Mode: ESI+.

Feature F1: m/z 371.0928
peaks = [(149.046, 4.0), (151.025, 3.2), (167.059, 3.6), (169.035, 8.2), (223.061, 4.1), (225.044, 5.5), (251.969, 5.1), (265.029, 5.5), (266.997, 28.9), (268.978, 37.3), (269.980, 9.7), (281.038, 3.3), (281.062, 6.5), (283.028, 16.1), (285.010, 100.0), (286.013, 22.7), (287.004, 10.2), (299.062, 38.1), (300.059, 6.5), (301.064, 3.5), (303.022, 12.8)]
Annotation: Reads as siloxane background ion. It comes off at 687 s.

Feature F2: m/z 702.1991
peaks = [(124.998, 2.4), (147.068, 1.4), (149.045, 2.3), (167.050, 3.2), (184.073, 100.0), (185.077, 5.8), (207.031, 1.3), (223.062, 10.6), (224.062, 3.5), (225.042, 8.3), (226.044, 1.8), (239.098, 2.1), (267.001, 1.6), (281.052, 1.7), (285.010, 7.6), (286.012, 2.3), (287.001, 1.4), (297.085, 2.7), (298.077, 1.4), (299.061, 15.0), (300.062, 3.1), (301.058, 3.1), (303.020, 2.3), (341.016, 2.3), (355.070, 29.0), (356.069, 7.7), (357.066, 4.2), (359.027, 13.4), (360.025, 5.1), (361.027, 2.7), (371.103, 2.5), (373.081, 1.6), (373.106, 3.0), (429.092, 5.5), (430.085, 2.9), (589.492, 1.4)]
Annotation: Reads as siloxane background ion. It comes off at 754 s.

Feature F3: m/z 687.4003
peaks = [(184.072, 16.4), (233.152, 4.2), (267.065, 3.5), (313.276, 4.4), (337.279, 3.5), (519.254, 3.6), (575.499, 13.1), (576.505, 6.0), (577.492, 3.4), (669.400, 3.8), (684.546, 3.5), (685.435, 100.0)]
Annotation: Ion formula probably C44H56NaO5+. This ion alone may not settle the call. It comes off at 818 s.

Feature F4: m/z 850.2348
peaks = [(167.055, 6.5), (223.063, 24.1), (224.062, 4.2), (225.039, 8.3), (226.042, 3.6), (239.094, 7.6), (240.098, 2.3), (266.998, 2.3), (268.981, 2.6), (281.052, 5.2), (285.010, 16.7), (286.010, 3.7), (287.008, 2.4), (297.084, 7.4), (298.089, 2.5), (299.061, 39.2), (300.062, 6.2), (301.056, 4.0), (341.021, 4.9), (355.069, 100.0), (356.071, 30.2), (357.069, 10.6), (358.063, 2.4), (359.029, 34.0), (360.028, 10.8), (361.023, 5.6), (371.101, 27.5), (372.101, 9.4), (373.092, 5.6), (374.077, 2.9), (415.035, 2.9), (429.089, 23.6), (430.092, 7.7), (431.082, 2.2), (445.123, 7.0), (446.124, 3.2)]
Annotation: Reads as siloxane background ion. It comes off at 858 s.

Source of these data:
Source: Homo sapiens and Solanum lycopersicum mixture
MS platform: maXis
Study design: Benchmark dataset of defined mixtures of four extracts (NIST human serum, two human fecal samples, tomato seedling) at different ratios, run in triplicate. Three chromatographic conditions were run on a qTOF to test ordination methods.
This injection: extract: 70/30 methanol/water, SPE Oasis HLB; serum percent: 100; material: mixture of human serum (NIST SRM 1950), human fecal extracts and tomato seedling extract
Dataset: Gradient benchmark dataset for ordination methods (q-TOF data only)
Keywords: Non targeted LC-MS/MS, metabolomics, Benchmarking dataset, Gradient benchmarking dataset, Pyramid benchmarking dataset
